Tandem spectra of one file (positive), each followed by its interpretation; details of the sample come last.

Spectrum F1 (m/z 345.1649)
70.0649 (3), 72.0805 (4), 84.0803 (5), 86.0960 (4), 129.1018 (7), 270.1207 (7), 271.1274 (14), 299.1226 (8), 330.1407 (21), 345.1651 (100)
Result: Tentative composition C15H25N2O7+. Another ion of the same compound would help confirm this. Observed at 170 s.
Assigned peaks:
  70.0649: C4H8N+
  72.0805: C4H10N+
  84.0803: C5H10N+
  86.0960: C5H12N+
  129.1018: C6H13N2O+
  270.1207: C12H18N2O5+•
  271.1274: C12H19N2O5+ (C3H6O2 lost)
  299.1226: C13H19N2O6+ (C2H6O lost)
  330.1407: C14H22N2O7+•
  345.1651: C15H25N2O7+ (precursor)

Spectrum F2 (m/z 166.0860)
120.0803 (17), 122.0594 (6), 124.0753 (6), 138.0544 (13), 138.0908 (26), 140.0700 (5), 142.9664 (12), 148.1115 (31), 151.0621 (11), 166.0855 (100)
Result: The ion is C9H12NO2+. Observed at 182 s.
Assigned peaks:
  120.0803: C8H10N+ (CH2O2 lost)
  122.0594: C7H8NO+ (C2H4O lost)
  124.0753: C7H10NO+ (C2H2O lost)
  138.0544: C7H8NO2+ (C2H4 lost)
  138.0908: C8H12NO+ (CO lost)
  140.0700: C7H10NO2+ (C2H2 lost)
  151.0621: C8H9NO2+•
  166.0855: C9H12NO2+ (precursor)

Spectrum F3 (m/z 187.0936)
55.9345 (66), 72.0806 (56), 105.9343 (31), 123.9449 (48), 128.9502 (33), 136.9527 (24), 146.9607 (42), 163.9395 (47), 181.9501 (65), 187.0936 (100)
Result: No annotation. Observed at 183 s.

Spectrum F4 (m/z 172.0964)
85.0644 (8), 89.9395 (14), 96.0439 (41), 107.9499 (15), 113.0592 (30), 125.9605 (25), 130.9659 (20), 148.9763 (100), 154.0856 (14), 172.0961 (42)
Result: Tentative composition C8H14NO3+. Much of the strong signal is not assigned to this ion. Observed at 186 s.

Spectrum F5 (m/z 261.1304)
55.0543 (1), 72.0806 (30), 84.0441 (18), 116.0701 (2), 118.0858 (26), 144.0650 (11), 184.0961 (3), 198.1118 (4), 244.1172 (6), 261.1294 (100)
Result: The ion is C10H22NaO6+. Another ion of the same compound would help confirm this. Observed at 190 s.

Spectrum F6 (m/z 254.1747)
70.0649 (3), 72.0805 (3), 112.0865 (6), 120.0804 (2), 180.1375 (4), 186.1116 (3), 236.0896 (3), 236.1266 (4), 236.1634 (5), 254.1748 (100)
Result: The ion is C14H24NO3+. Observed at 191 s.
Assigned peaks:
  70.0649: C4H8N+
  72.0805: C4H10N+
  120.0804: C8H10N+
  180.1375: C11H18NO+ (C3H6O2 lost)
  186.1116: C9H16NO3+ (C5H8 lost)
  236.1634: C14H22NO2+ (H2O lost)
  254.1748: C14H24NO3+ (precursor)

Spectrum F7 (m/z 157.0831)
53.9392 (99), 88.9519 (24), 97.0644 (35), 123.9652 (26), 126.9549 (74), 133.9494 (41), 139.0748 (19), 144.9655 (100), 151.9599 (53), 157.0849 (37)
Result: No annotation. Observed at 193 s.

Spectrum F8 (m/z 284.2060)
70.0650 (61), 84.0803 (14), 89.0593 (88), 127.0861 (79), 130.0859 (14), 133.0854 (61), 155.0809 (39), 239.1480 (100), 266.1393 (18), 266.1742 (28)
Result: The ion is C12H30NO6+. Likely class: Organooxygen compounds. A better scan would help confirm this. Observed at 193 s.
Assigned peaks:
  89.0593: C4H9O2+
  133.0854: C6H13O3+
  239.1480: C10H23O6+ (C2H7N lost)

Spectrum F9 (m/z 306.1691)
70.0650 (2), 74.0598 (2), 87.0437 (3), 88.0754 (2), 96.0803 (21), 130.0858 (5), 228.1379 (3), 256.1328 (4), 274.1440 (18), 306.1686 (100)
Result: Ion C17H24NO4+, likely [M+H]+ of C17H23NO4; structure open. Observed at 195 s.
Possible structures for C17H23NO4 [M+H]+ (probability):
  COC1CC=C2CCN3CCCC4(O)COC(=O)C=C4C23C1 0.18
  other 0.82
Assigned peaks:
  70.0650: C4H8N+
  74.0598: C3H8NO+
  87.0437: C4H7O2+
  88.0754: C4H10NO+
  96.0803: C6H10N+
  130.0858: C6H12NO2+
  228.1379: C15H18NO+ (C2H6O3 lost)
  256.1328: C16H18NO2+ (CH6O2 lost)
  306.1686: C17H24NO4+ (precursor)

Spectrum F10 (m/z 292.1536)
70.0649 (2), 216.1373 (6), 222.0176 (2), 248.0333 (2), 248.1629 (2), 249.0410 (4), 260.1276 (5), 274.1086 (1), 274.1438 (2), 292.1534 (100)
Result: Ion C16H22NO4+, likely [M+H]+ of C16H21NO4; structure open. Observed at 196 s.
Assigned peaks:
  70.0649: C4H8N+
  216.1373: C14H18NO+ (C2H4O3 lost)
  248.1629: C15H22NO2+ (CO2 lost)
  260.1276: C15H18NO3+ (CH4O lost)
  292.1534: C16H22NO4+ (precursor)

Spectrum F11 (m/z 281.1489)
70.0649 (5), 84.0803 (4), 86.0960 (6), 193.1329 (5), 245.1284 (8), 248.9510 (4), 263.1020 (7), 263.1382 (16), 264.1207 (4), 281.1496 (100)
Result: Tentative composition C14H21N2O4+. A better scan would help confirm this. Observed at 198 s.
Assigned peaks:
  70.0649: C4H8N+
  84.0803: C5H10N+
  86.0960: C5H12N+
  193.1329: C11H17N2O+ (C3H4O3 lost)
  245.1284: C14H17N2O2+ (2 H2O lost)
  263.1382: C14H19N2O3+ (H2O lost)
  281.1496: C14H21N2O4+ (precursor)

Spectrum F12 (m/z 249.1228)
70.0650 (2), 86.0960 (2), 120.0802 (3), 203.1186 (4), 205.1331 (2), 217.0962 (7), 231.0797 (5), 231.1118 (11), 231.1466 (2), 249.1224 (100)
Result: Tentative composition C13H17N2O3+. Observed at 206 s.
Assigned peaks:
  70.0650: C4H8N+
  86.0960: C5H12N+
  120.0802: C8H10N+
  205.1331: C12H17N2O+ (CO2 lost)
  217.0962: C12H13N2O2+ (CH4O lost)
  231.1118: C13H15N2O2+ (H2O lost)
  249.1224: C13H17N2O3+ (precursor)

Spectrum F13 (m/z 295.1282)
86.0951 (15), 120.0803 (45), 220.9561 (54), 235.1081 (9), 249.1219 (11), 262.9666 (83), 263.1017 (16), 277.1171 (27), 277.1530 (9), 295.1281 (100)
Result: The ion is C14H19N2O5+. A better scan would help confirm this. Observed at 211 s.

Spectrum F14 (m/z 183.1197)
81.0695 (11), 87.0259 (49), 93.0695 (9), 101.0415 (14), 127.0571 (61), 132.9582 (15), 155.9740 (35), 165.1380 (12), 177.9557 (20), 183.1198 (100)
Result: Losses from the precursor: C4H8 to 127.0571. Fragments with one fitting formula: 93.0695 C7H9+, 81.0695 C6H9+. Observed at 213 s.

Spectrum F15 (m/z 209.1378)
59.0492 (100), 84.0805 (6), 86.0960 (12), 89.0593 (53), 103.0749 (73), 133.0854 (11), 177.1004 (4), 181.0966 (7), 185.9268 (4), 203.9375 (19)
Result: Fragments with one fitting formula: 133.0854 C6H13O3+, 103.0749 C5H11O2+, 89.0593 C4H9O2+, 86.0960 C5H12N+, 84.0805 C5H10N+, 59.0492 C3H7O+. Commonly read as 89.0593 (polyethylene glycol unit), though other structures fit. Observed at 214 s.

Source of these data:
Source given for the study: environmental samples
Sample metadata: method: laboratory 16; extract: PPL solid-phase extraction; material: algae extract 45% in marine DOM
Study: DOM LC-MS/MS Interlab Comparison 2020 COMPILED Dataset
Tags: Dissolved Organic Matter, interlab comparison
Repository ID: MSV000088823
